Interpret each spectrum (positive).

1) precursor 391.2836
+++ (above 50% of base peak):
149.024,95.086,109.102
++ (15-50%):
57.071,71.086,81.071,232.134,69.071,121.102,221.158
Likely formula C24H38O4 ([M+H]+, ion C24H39O4+). (p = 0.74). tR 811 s.
Peak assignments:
  57.071: C4H9+
  69.071: C5H9+
  71.086: C5H11+
  81.071: C6H9+
  95.086: C7H11+
  109.102: C8H13+
  121.102: C9H13+
  149.024: C8H5O3+

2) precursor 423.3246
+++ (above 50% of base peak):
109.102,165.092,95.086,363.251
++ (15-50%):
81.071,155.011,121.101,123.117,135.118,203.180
By mass alone: 135.118 C10H15+, 123.117 C9H15+, 109.102 C8H13+, 95.086 C7H11+, 81.071 C6H9+. Candidate ion formulas, none certain: C29H43O2+ 0.34. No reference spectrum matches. tR 811 s.

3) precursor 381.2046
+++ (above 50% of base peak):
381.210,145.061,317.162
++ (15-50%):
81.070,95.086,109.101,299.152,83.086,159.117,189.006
By mass alone: 159.117 C12H15+, 145.061 C5H9N2O3+, 109.101 C8H13+, 95.086 C7H11+, 83.086 C6H11+, 81.070 C6H9+. No confident formula. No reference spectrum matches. tR 811 s.

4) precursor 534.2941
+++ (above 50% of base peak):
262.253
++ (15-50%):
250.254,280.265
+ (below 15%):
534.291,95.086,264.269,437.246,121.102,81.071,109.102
By mass alone: 121.102 C9H13+, 109.102 C8H13+, 95.086 C7H11+, 81.071 C6H9+. No confident formula. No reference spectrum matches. tR 811 s.

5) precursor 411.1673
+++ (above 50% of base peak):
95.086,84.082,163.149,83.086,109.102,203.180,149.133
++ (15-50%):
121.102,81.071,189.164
By mass alone: 163.149 C12H19+, 149.133 C11H17+, 121.102 C9H13+, 109.102 C8H13+, 95.086 C7H11+, 84.082 C5H10N+, 83.086 C6H11+, 81.071 C6H9+. Possible markers: 84.082 (lysine or pipecolate immonium). No confident formula. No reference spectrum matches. tR 812 s.

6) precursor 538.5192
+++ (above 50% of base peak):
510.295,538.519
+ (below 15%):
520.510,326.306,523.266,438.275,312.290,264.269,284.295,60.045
Composition C34H68NO3+; not identified further. tR 812 s.

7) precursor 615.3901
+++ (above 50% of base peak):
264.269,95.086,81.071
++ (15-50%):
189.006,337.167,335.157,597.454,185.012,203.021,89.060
By mass alone: 95.086 C7H11+, 89.060 C4H9O2+, 81.071 C6H9+. Possible markers: 89.060 (polyethylene glycol unit). No confident formula. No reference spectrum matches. tR 813 s.

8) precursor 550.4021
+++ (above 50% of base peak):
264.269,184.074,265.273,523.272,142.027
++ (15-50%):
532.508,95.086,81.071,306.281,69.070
By mass alone: 95.086 C7H11+, 81.071 C6H9+, 69.070 C5H9+. No confident formula. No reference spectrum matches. tR 813 s.

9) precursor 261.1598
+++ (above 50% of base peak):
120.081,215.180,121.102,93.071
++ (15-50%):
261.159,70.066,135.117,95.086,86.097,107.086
Ion formula probably C15H21N2O2+. This spectrum alone may not be enough to confirm it. (p = 0.58). tR 813 s.
Peak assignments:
  70.066: C4H8N+
  86.097: C5H12N+
  93.071: C7H9+
  95.086: C7H11+
  107.086: C8H11+
  120.081: C8H10N+
  121.102: C9H13+
  135.117: C10H15+
  261.159: C15H21N2O2+ precursor
Candidates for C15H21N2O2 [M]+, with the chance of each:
  COC(=O)C(Cc1c[nH]c2ccccc12)[N+](C)(C)C 0.29
  other 0.71

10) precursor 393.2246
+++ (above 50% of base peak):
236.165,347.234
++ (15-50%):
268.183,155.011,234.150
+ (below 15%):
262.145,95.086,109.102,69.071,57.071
By mass alone: 109.102 C8H13+, 95.086 C7H11+. No confident formula. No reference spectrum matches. tR 814 s.

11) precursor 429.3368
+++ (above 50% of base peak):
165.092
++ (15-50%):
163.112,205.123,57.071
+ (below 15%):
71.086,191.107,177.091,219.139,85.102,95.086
Candidate ion formulas, none certain: C28H45O3+ 0.61. Under C28H45O3+: assigned ions: 219.139 C14H19O2+, 205.123 C13H17O2+, 191.107 C12H15O2+, 177.091 C11H13O2+, 165.092 C10H13O2+, 163.112 C11H15O+, 95.086 C7H11+, 85.102 C6H13+, 71.086 C5H11+, 57.071 C4H9+. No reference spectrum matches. tR 814 s.

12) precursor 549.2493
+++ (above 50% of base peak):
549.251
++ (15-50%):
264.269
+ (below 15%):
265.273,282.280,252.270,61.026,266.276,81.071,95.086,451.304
By mass alone: 95.086 C7H11+, 81.071 C6H9+. No confident formula. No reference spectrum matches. tR 815 s.

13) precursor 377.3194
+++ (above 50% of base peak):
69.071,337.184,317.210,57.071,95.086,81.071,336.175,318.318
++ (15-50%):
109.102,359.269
By mass alone: 109.102 C8H13+, 95.086 C7H11+, 81.071 C6H9+, 69.071 C5H9+. No confident formula. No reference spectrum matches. tR 817 s.

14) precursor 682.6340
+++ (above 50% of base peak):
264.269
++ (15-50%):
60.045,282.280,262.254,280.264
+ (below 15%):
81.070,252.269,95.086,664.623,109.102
Probably Cer 42:1;O4, C42H83NO5, as [M+H]+. (p = 0.71). tR 817 s.
Peak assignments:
  60.045: C2H6NO+
  81.070: C6H9+
  95.086: C7H11+
  109.102: C8H13+
  252.269: C17H34N+
  262.254: C18H32N+
  264.269: C18H34N+
  280.264: C18H34NO+
  282.280: C18H36NO+

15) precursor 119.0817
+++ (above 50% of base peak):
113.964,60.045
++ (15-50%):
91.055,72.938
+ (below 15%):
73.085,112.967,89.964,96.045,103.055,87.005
Ion formula probably C4H11N2O2+. Some main peaks are unassigned, so the spectrum may be mixed. tR 817 s.

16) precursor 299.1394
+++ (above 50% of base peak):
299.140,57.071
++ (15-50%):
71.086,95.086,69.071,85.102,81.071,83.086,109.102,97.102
Ion formula probably C17H19N2O3+. This spectrum alone may not be enough to confirm it. (p = 0.67). tR 819 s.
Peak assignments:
  57.071: C4H9+
  69.071: C5H9+
  71.086: C5H11+
  81.071: C6H9+
  83.086: C6H11+
  85.102: C6H13+
  95.086: C7H11+
  97.102: C7H13+
  109.102: C8H13+
  299.140: C17H19N2O3+ precursor

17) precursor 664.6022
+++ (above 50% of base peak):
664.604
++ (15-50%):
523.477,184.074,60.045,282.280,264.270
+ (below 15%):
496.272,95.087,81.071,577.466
By mass alone: 81.071 C6H9+. No confident formula. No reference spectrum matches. tR 819 s.

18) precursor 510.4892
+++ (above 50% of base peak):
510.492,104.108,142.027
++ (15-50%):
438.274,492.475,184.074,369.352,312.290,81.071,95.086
By mass alone: 104.108 C5H14NO+, 95.086 C7H11+, 81.071 C6H9+. Possible markers: 104.108 (choline). No confident formula. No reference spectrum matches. tR 820 s.

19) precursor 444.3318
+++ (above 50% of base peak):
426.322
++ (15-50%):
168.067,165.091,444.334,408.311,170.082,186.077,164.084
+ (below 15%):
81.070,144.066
Ion formula probably C24H46NO6+. (p = 0.58). tR 821 s.
Peak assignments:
  81.070: C6H9+
  144.066: C6H10NO3+
  164.084: C10H12O2+•
  165.091: C10H13O2+
  168.067: C8H10NO3+
  170.082: C8H12NO3+
  186.077: C8H12NO4+
  444.334: C24H46NO6+ precursor

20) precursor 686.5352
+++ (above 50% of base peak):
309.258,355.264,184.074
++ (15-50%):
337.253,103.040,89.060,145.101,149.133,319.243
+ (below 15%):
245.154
By mass alone: 149.133 C11H17+, 145.101 C11H13+, 103.040 C4H7O3+, 89.060 C4H9O2+. Possible markers: 89.060 (polyethylene glycol unit). No confident formula. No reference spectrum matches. tR 822 s.

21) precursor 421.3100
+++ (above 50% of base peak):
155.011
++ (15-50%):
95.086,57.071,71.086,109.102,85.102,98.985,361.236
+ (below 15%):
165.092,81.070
Composition C29H41O2+; not identified further. Another ion of the same compound would help confirm this. (p = 0.95). tR 822 s.
Peak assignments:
  57.071: C4H9+
  71.086: C5H11+
  81.070: C6H9+
  85.102: C6H13+
  95.086: C7H11+
  109.102: C8H13+
  165.092: C10H13O2+

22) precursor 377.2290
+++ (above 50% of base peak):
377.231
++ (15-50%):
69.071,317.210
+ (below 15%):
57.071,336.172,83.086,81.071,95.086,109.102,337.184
Neutral losses: C2H4O2 to 317.210. By mass alone: 109.102 C8H13+, 95.086 C7H11+, 83.086 C6H11+, 81.071 C6H9+, 69.071 C5H9+, 57.071 C4H9+. No confident formula. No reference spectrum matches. tR 822 s.

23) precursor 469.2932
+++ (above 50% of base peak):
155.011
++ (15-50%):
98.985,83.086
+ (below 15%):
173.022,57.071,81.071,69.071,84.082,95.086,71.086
Probably LPG O-16:1, C22H45O8P, as [M+H]+. (p = 0.89). tR 823 s.
Peak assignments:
  57.071: C4H9+
  69.071: C5H9+
  71.086: C5H11+
  81.071: C6H9+
  83.086: C6H11+
  95.086: C7H11+
  98.985: H4O4P+
  155.011: C3H8O5P+
  173.022: C3H10O6P+

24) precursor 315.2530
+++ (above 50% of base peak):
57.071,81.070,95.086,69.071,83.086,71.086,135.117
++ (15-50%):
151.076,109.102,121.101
Tentatively the lipid MG 15:1 (C18H34O4, [M+H]+). (p = 0.50). tR 824 s.
Peak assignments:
  57.071: C4H9+
  69.071: C5H9+
  71.086: C5H11+
  81.070: C6H9+
  83.086: C6H11+
  95.086: C7H11+
  109.102: C8H13+
  121.101: C9H13+
  135.117: C10H15+
  151.076: C9H11O2+

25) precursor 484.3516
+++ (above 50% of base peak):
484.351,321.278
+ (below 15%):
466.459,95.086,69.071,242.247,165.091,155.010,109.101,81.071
By mass alone: 109.101 C8H13+, 95.086 C7H11+, 81.071 C6H9+, 69.071 C5H9+. No confident formula. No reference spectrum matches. tR 824 s.

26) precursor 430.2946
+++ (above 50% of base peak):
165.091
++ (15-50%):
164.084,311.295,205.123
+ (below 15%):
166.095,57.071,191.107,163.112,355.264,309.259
Candidate ion formulas, none certain: C26H40NO4+ 0.87. Under C26H40NO4+: fragment formulas: 355.264 C24H35O2+, 309.259 C23H33+, 205.123 C13H17O2+, 191.107 C12H15O2+, 165.091 C10H13O2+, 163.112 C11H15O+, 57.071 C4H9+. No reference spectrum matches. tR 825 s.

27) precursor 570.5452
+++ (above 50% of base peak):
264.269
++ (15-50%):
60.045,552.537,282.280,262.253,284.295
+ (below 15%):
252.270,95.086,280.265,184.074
Likely formula C35H71NO4 ([M+H]+, ion C35H72NO4+). This scan alone may not settle the call. (p = 0.90). tR 826 s.
Peak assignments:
  60.045: C2H6NO+
  95.086: C7H11+
  252.270: C17H34N+
  262.253: C18H32N+
  264.269: C18H34N+
  280.265: C18H34NO+
  282.280: C18H36NO+
  284.295: C18H38NO+
  552.537: C35H70NO3+ (H2O lost)

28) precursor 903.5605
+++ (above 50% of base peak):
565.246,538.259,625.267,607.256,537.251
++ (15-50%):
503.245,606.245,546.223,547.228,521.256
Tentatively C=Cc1c(C)c2cc3nc(c4c5nc(cc6[nH]c(cc1[nH]2)c(C)c6CC)C(C)=C5C(=O)OC4(O)C(=O)OC)C(CCC(=O)OCC=C(C)CCCC(C)CCCC(C)CCCC(C)C)C3C or a related isomer (C55H74N4O7, [M+H]+). (p = 0.60). tR 826 s.
Peak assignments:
  537.251: C32H33N4O4+
  538.259: C29H36N3O7+
  565.246: C33H33N4O5+
  607.256: C35H35N4O6+
  625.267: C35H37N4O7+
Candidates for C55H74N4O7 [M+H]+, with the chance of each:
  C=Cc1c(C)c2cc3nc(c4c5nc(cc6[nH]c(cc1[nH]2)c(C)c6CC)C(C)=C5C(=O)OC4(O)C(=O)OC)C(CCC(=O)OCC=C(C)CCCC(C)CCCC(C)CCCC(C)C)C3C 0.60
  other 0.40

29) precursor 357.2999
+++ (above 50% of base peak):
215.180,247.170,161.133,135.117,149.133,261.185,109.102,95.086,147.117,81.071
Ion formula probably C21H41O4+. Another ion of the same compound would help confirm this. (p = 0.60). tR 827 s.
Peak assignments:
  81.071: C6H9+
  95.086: C7H11+
  109.102: C8H13+
  135.117: C10H15+
  147.117: C11H15+
  149.133: C11H17+
  161.133: C12H17+

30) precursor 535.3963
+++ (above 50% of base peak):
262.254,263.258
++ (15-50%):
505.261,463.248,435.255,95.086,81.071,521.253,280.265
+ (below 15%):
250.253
By mass alone: 95.086 C7H11+, 81.071 C6H9+. No confident formula. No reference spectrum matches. tR 827 s.

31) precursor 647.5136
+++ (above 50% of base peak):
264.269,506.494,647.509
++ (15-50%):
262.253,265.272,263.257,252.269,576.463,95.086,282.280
By mass alone: 95.086 C7H11+. No confident formula. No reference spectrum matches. tR 829 s.

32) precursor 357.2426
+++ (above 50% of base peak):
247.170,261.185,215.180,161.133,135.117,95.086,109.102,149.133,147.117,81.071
Ion formula probably C23H33O3+. (p = 0.59). tR 829 s.
Peak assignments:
  81.071: C6H9+
  95.086: C7H11+
  109.102: C8H13+
  135.117: C10H15+
  147.117: C11H15+
  149.133: C11H17+
  161.133: C12H17+
  215.180: C16H23+
  247.170: C16H23O2+
  261.185: C17H25O2+ (C6H8O lost)

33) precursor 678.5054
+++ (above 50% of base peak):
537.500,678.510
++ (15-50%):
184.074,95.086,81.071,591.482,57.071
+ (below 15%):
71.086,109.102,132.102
By mass alone: 132.102 C6H14NO2+, 109.102 C8H13+, 95.086 C7H11+, 81.071 C6H9+, 71.086 C5H11+, 57.071 C4H9+. No confident formula. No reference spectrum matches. tR 829 s.

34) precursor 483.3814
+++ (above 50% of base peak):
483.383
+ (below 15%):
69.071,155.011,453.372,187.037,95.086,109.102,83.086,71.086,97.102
Ion formula probably C30H52NaO3+. This spectrum alone may not be enough to confirm it. (p = 0.62). tR 830 s.
Peak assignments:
  69.071: C5H9+
  71.086: C5H11+
  83.086: C6H11+
  95.086: C7H11+
  97.102: C7H13+
  109.102: C8H13+
  187.037: C9H8NaO3+
  453.372: C29H50NaO2+ (CH2O lost)
  483.383: C30H52NaO3+ precursor

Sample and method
Source given for the study: cereal vinegar sediment (food)
Instrument: Q Exactive HF-X
Preparation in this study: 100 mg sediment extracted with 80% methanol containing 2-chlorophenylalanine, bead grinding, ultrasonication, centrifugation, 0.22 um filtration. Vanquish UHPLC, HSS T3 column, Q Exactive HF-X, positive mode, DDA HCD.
Extract: 80% methanol
Method: positive mode, HSS T3, Q Exactive HF-X
Material: cereal vinegar sediment
Dataset: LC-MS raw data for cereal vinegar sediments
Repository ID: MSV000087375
